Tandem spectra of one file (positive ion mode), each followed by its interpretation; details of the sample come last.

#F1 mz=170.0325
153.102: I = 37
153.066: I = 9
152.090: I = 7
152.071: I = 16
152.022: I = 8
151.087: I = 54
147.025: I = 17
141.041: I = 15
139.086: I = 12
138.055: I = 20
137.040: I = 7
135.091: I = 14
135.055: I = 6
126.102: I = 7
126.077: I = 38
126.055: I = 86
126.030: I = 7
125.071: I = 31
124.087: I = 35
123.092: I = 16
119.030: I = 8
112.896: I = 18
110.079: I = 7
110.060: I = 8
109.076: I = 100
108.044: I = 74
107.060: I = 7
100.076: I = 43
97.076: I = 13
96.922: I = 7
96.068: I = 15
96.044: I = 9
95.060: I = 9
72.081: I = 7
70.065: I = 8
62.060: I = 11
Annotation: Composition C4H9KN3O2+; not identified further. Another ion of the same compound would help confirm this. RT = 0.3 min

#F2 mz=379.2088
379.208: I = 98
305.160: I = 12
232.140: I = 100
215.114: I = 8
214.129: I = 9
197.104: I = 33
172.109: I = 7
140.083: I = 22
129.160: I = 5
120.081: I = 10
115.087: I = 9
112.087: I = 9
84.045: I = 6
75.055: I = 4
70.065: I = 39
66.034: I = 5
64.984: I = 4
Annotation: [M+H]+ of C17H26N6O4; a weak lead is Gly-Arg-Phe, NCC(=O)NC(CCCN=C(N)N)C(=O)NC(Cc1ccccc1)C(=O)O or something close to it. (p = 0.64). RT = 0.5 min.
Chance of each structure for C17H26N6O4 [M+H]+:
64% Gly-Arg-Phe, NCC(=O)NC(CCCN=C(N)N)C(=O)NC(Cc1ccccc1)C(=O)O
10% Arg-Gly-Phe, NC(N)=NCCCC(N)C(=O)NCC(=O)NC(Cc1ccccc1)C(=O)O
26% not listed
Peak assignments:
66.034 C4H4N+
70.065 C4H8N+
75.055 C2H7N2O+
84.045 C4H6NO+
112.087 C5H10N3+
115.087 C5H11N2O+
120.081 C8H10N+
140.083 C6H10N3O+
172.109 C7H14N3O2+
197.104 C8H13N4O2+
214.129 C8H16N5O2+
215.114 C8H15N4O3+
232.140 C8H18N5O3+
305.160 C15H21N4O3+ loss of C2H6N2O
379.208 C17H27N6O4+ (precursor)

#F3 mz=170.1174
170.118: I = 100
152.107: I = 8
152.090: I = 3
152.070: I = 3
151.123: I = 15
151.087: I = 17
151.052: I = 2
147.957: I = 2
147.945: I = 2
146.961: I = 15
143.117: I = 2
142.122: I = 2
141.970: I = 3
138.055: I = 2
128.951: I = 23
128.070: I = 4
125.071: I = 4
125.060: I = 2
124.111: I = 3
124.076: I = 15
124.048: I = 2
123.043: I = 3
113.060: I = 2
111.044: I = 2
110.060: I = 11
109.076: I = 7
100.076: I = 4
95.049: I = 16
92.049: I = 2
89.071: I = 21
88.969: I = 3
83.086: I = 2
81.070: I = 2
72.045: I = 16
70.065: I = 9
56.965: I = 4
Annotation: Composition C9H16NO2+; not identified further. May be an in-source fragment. RT = 0.6 min

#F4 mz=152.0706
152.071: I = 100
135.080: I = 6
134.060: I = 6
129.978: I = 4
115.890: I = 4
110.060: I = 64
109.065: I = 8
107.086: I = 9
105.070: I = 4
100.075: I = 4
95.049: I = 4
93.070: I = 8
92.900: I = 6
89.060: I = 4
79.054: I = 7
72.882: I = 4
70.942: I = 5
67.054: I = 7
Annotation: Likely formula C8H9NO2 ([M+H]+, ion C8H10NO2+). (p = 0.80). RT = 1.8 min.
Chance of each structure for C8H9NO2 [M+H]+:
24% Acetaminophen, CC(=O)Nc1ccc(O)cc1
13% 3-Acetamidophenol, CC(=O)Nc1cccc(O)c1
3% N-(6-oxocyclohexa-1,4-dien-1-yl)acetamide, CC(=O)NC1=CCC=CC1=O
60% not listed
Peak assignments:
67.054 C5H7+ loss of C3H3NO2
79.054 C6H7+ loss of C2H3NO2
93.070 C7H9+ loss of CHNO2
95.049 C6H7O+ loss of C2H3NO
109.065 C7H9O+ loss of HNCO
110.060 C6H8NO+ loss of C2H2O
134.060 C8H8NO+ loss of H2O
152.071 C8H10NO2+ (precursor)

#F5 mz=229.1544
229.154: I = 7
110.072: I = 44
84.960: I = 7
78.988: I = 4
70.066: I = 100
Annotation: Ion formula probably C11H21N2O3+. (p = 0.69). RT = 3.4 min.
Chance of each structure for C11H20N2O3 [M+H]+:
14% Pro-ile, CCC(C)C(NC(=O)C1CCCN1)C(=O)O
86% not listed
Peak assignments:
70.066 C4H8N+
229.154 C11H21N2O3+ (precursor)

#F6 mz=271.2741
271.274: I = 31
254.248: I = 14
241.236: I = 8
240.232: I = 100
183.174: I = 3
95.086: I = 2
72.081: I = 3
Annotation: [M+H]+ of C16H34N2O; a weak lead is N-[3-(methylamino)propyl]dodecanamide, CCCCCCCCCCCC(=O)NCCCNC or something close to it. (p = 0.67). RT = 5.0 min.
Chance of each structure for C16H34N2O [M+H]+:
67% N-[3-(methylamino)propyl]dodecanamide, CCCCCCCCCCCC(=O)NCCCNC
33% not listed
Peak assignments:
240.232 C15H30NO+ loss of CH5N
254.248 C16H32NO+ loss of NH3
271.274 C16H35N2O+ (precursor)

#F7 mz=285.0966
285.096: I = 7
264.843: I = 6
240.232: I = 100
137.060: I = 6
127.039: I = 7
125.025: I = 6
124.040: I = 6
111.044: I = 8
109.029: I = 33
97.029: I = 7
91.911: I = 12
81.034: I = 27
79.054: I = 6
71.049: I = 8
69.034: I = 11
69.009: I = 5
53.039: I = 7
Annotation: Ion formula probably C13H17O7+. Another ion of the same compound would help confirm this. RT = 5.2 min

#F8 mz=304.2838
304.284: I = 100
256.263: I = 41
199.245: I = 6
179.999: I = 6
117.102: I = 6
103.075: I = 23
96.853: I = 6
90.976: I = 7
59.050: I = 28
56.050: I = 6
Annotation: Ion formula probably C17H38NO3+. (p = 0.65). RT = 5.5 min.
Peak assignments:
56.050 C3H6N+
59.050 C3H7O+
103.075 C5H11O2+
256.263 C16H34NO+ loss of CH4O2
304.284 C17H38NO3+ (precursor)

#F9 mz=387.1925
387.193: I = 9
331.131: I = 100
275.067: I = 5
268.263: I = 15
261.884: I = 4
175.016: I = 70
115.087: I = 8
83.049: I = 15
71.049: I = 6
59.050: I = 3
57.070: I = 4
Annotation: Ion formula probably C19H32O6P+. (p = 0.66). RT = 5.5 min.
Chance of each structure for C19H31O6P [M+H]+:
18% CC(C)(C)c1ccc(OP2(=O)OCC(CO)(CO)CO2)c(C(C)(C)C)c1 (in silico)
82% not listed
Peak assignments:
57.070 C4H9+
71.049 C4H7O+
83.049 C5H7O+
175.016 C6H8O4P+
275.067 C11H16O6P+
331.131 C15H24O6P+ loss of C4H8
387.193 C19H32O6P+ (precursor)

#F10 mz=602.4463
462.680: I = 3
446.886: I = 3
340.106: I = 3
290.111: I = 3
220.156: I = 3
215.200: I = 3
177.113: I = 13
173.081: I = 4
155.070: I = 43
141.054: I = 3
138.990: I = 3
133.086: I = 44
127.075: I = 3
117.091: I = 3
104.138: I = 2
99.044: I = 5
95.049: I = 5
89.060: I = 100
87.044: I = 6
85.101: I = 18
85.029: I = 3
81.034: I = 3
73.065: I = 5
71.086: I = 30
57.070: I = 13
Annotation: By mass alone: 155.070 C8H11O3+, 89.060 C4H9O2+, 87.044 C4H7O2+, 85.101 C6H13+, 73.065 C4H9O+, 71.086 C5H11+, 57.070 C4H9+. Commonly read as 89.060 (polyethylene glycol unit), though other structures fit. RT = 5.9 min

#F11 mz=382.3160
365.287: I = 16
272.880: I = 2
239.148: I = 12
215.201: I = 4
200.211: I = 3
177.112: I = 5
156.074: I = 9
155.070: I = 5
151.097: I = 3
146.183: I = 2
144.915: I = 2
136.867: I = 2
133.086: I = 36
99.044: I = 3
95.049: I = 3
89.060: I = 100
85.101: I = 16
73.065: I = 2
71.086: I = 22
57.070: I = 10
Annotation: [M+NH4]+ of C19H40O6; a weak lead is 3,6,9,12,15-Pentaoxatetracosan-1-ol, CCCCCCCCCOCCOCCOCCOCCOCCO or something close to it. (p = 0.51). RT = 5.9 min.
Chance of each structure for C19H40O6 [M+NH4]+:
37% 3,6,9,12,15-Pentaoxatetracosan-1-ol, CCCCCCCCCOCCOCCOCCOCCOCCO
7% CCC(C)CCCCCOCCOCCOCCOCCOCCO
7% CCCCCCC(C)COCCOCCOCCOCCOCCO
5% CCCC(C)CCCCOCCOCCOCCOCCOCCO
5% CCCCCC(C)CCOCCOCCOCCOCCOCCO
39% not listed
Peak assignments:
57.070 C4H9+
71.086 C5H11+
85.101 C6H13+
89.060 C4H9O2+
133.086 C6H13O3+
155.070 C8H11O3+
177.112 C8H17O4+
239.148 C10H23O6+

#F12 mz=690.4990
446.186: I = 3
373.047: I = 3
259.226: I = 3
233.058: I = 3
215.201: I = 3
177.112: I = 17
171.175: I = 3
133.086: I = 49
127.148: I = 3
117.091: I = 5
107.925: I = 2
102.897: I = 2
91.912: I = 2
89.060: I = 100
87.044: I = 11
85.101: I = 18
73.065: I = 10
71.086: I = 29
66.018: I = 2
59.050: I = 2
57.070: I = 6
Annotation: Tentatively CCCCCCCCCOCCOCCOCCOCCOCCOCCOCCOCCOCCOCCOCCOCCO (C33H68O13, [M+NH4]+). (p = 0.53). RT = 6.0 min.
Chance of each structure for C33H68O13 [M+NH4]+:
53% CCCCCCCCCOCCOCCOCCOCCOCCOCCOCCOCCOCCOCCOCCOCCO
47% not listed
Peak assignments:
57.070 C4H9+
71.086 C5H11+
73.065 C4H9O+
85.101 C6H13+
87.044 C4H7O2+
89.060 C4H9O2+
117.091 C6H13O2+
133.086 C6H13O3+
177.112 C8H17O4+

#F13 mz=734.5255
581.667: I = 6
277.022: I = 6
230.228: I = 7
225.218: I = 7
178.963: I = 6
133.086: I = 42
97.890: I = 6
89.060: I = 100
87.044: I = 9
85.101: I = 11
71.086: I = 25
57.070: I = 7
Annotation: [M+NH4]+ of C35H72O14; a weak lead is CCCCCCCCCOCCOCCOCCOCCOCCOCCOCCOCCOCCOCCOCCOCCOCCO or something close to it. (p = 0.52). RT = 6.0 min.
Chance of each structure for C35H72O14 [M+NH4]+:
40% CCCCCCCCCOCCOCCOCCOCCOCCOCCOCCOCCOCCOCCOCCOCCOCCO
60% not listed
Peak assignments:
57.070 C4H9+
71.086 C5H11+
85.101 C6H13+
87.044 C4H7O2+
89.060 C4H9O2+
133.086 C6H13O3+

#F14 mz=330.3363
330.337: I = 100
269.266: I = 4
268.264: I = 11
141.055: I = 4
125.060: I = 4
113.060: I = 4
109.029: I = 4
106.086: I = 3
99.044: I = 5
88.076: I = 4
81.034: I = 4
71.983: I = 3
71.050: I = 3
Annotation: Composition C20H44NO2+; not identified further. RT = 6.4 min

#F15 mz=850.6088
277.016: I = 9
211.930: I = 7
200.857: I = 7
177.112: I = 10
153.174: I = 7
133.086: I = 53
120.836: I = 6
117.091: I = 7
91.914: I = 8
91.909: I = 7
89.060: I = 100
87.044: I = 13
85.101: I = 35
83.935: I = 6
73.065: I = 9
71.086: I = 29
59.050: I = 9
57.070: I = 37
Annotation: [M+NH4]+ of C41H84O16; a weak lead is CCCCCCCCCCCOCCOCCOCCOCCOCCOCCOCCOCCOCCOCCOCCOCCOCCOCCOCCO or something close to it. (p = 0.52). RT = 6.6 min.
Chance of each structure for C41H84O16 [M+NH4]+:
40% CCCCCCCCCCCOCCOCCOCCOCCOCCOCCOCCOCCOCCOCCOCCOCCOCCOCCOCCO
60% not listed
Peak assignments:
57.070 C4H9+
59.050 C3H7O+
71.086 C5H11+
73.065 C4H9O+
85.101 C6H13+
87.044 C4H7O2+
89.060 C4H9O2+
117.091 C6H13O2+
133.086 C6H13O3+
177.112 C8H17O4+

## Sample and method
Organism: Homo sapiens
Acquired on: Q Exactive
Study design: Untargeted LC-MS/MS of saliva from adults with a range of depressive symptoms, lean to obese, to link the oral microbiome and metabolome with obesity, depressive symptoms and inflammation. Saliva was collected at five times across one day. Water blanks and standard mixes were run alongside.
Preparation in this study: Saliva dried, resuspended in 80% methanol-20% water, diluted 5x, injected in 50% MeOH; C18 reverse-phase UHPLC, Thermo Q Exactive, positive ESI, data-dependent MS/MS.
Sample metadata: extract: 80% methanol; material: saliva; time: 12:00 h
Title: SEED - Saliva Dataset
Tags: saliva, human, SEED
MassIVE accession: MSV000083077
